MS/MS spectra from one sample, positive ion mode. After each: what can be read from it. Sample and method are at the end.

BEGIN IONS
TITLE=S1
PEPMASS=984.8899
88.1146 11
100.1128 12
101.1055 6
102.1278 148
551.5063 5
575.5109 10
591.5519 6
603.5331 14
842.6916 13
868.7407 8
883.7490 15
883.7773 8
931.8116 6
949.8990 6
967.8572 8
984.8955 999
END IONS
Best ion formula, uncertain: C63H118NO6+. Estimated probability 0.87. RT 630 s.
Peaks: m/z 984.8955 C63H118NO6+ precursor; m/z 883.7773 C57H103O6+; m/z 603.5331 C39H71O4+

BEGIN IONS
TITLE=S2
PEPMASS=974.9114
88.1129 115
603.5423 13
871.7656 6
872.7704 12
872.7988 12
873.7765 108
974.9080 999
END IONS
Best ion formula, uncertain: C62H120NO6+. RT 652 s.

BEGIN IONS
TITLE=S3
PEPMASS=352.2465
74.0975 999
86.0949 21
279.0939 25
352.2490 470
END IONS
The ion is C20H34NO4+. A better scan would help confirm this. RT 668 s.

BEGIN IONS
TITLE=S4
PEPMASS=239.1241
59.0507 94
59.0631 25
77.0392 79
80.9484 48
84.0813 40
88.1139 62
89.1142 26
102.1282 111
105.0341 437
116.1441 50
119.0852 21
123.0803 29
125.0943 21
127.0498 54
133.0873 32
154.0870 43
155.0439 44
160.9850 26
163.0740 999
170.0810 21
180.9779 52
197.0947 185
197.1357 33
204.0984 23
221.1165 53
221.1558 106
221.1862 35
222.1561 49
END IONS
Formula: undetermined. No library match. RT 742 s.

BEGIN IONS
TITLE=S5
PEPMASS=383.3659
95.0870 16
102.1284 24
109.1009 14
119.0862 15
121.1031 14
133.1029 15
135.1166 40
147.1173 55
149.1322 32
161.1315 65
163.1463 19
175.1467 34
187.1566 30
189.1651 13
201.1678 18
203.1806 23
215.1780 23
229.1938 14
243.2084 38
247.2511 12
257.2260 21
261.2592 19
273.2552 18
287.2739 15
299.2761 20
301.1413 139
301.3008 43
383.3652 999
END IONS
Fragments with one fitting formula: 149.1322 C11H17+, 147.1173 C11H15+, 135.1166 C10H15+, 119.0862 C9H11+, 109.1009 C8H13+, 102.1284 C6H16N+. Formula: undetermined. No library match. RT 646 s.

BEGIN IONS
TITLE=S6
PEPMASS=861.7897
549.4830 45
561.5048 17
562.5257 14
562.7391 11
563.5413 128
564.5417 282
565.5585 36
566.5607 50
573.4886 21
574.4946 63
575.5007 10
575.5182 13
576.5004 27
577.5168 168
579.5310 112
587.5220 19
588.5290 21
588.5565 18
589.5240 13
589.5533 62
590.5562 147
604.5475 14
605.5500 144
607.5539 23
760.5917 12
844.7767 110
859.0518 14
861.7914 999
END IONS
Best ion formula, uncertain: C55H105O6+. Estimated probability 0.89. RT 649 s.
Peaks: m/z 861.7914 C55H105O6+ precursor; m/z 605.5500 C39H73O4+; m/z 589.5533 C39H73O3+; m/z 587.5220 C35H71O6+; m/z 579.5310 C37H71O4+; m/z 577.5168 C37H69O4+; m/z 574.4946 C37H66O4+•; m/z 565.5585 C37H73O3+; m/z 563.5413 C37H71O3+; m/z 561.5048 C33H69O6+

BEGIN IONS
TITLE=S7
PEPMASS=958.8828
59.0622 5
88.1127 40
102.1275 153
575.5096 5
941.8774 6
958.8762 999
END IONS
Best ion formula, uncertain: C61H116NO6+. Estimated probability 0.59. RT 628 s.

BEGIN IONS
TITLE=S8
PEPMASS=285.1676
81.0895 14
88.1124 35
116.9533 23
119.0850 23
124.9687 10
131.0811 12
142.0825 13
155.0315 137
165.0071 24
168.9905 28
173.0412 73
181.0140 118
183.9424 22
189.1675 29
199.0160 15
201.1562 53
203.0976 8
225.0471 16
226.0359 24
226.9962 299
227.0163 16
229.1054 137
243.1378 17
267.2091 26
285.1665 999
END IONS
Mass differences fit C4H8 to 229.1054. Fragments with one fitting formula: 119.0850 C9H11+, 88.1124 C5H14N+. Formula: undetermined. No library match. RT 728 s.

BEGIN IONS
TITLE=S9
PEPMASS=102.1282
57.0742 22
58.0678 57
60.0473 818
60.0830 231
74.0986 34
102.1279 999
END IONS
Best ion formula, uncertain: C6H16N+. May be an in-source fragment. RT 663 s.

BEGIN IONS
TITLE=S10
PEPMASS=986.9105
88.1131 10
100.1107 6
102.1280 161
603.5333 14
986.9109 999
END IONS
Best ion formula, uncertain: C63H120NO6+. Estimated probability 0.80. RT 640 s.
Peaks: m/z 986.9109 C63H120NO6+ precursor; m/z 603.5333 C39H71O4+

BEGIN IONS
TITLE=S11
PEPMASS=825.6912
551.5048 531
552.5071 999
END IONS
Best ion formula, uncertain: C53H93O6+. RT 644 s.
Peaks: m/z 551.5048 C35H67O4+

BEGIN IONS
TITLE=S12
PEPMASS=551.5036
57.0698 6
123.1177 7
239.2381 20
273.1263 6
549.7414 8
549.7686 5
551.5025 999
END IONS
Best ion formula, uncertain: C35H67O4+. Estimated probability 0.72. RT 707 s.
Peaks: m/z 551.5025 C35H67O4+ precursor; m/z 239.2381 C16H31O+; m/z 123.1177 C9H15+; m/z 57.0698 C4H9+

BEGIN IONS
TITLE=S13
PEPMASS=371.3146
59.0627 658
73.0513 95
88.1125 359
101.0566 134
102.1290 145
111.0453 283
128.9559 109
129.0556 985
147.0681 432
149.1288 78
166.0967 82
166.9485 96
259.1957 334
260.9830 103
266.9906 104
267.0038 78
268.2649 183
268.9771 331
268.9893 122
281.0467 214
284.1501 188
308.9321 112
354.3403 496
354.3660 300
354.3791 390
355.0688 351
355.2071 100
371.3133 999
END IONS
Best ion formula, uncertain: C22H43O4+. A better scan would help confirm this. RT 694 s.

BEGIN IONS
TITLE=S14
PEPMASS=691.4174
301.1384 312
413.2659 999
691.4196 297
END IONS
Best ion formula, uncertain: C40H60NaO8+. Estimated probability 0.61. RT 700 s.

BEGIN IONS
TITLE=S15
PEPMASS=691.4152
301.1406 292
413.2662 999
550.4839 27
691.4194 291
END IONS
Best ion formula, uncertain: C40H60NaO8+. Estimated probability 0.59. RT 672 s.
Peaks: m/z 691.4194 C40H60NaO8+ precursor; m/z 301.1406 C16H22NaO4+

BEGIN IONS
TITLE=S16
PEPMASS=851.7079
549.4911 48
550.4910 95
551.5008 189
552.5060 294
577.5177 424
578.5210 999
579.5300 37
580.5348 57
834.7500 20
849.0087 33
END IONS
Best ion formula, uncertain: C53H96NaO6+. RT 684 s.

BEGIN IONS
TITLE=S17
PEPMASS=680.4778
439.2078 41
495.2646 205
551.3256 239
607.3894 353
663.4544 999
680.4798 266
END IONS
Likely Tris(2,4-di-tert-butylphenyl)phosphate, CC(C)(C)c1ccc(OP(=O)(Oc2ccc(C(C)(C)C)cc2C(C)(C)C)Oc2ccc(C(C)(C)C)cc2C(C)(C)C)c(C(C)(C)C)c1 (C42H63O4P, [M+NH4]+). Estimated probability 0.73. RT 700 s.
Chance of each structure for C42H63O4P [M+NH4]+: Tris(2,4-di-tert-butylphenyl)phosphate, CC(C)(C)c1ccc(OP(=O)(Oc2ccc(C(C)(C)C)cc2C(C)(C)C)Oc2ccc(C(C)(C)C)cc2C(C)(C)C)c(C(C)(C)C)c1: 0.73; tris(3,5-ditert-butylphenyl) phosphate, CC(C)(C)c1cc(OP(=O)(Oc2cc(C(C)(C)C)cc(C(C)(C)C)c2)Oc2cc(C(C)(C)C)cc(C(C)(C)C)c2)cc(C(C)(C)C)c1: 0.04; not listed: 0.23
Peaks: m/z 680.4798 C42H67NO4P+ precursor; m/z 663.4544 C42H64O4P+ loss of NH3; m/z 607.3894 C38H56O4P+ loss of C4H11N; m/z 551.3256 C34H48O4P+; m/z 495.2646 C30H40O4P+

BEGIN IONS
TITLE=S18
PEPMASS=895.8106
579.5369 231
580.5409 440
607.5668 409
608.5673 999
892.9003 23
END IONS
The ion is C57H108NaO5+. Another ion of the same compound would help confirm this. Estimated probability 0.96. RT 674 s.
Peaks: m/z 579.5369 C37H71O4+

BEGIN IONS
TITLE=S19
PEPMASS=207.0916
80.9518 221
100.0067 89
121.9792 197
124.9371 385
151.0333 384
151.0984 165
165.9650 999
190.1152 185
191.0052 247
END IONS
Likely inorganic or metal-containing ion. Estimated probability 0.80. RT 683 s.

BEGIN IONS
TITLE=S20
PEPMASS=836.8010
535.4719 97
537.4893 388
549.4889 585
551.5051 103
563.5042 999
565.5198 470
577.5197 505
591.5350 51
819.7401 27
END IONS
Best ion formula, uncertain: C53H106NO5+. Much of the strong signal is not assigned to this ion. RT 626 s.

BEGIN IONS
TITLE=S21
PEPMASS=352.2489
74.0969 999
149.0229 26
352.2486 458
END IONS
The ion is C20H34NO4+. A better scan would help confirm this. Estimated probability 0.95. RT 689 s.
Peaks: m/z 352.2486 C20H34NO4+ precursor; m/z 74.0969 C4H12N+

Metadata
Method: QTOF positive mode
Run type: pooled QC
Title: Metabolomics Workbench ST000722 - GNPS - Metabolomics of Diapause in Aedes albopictus
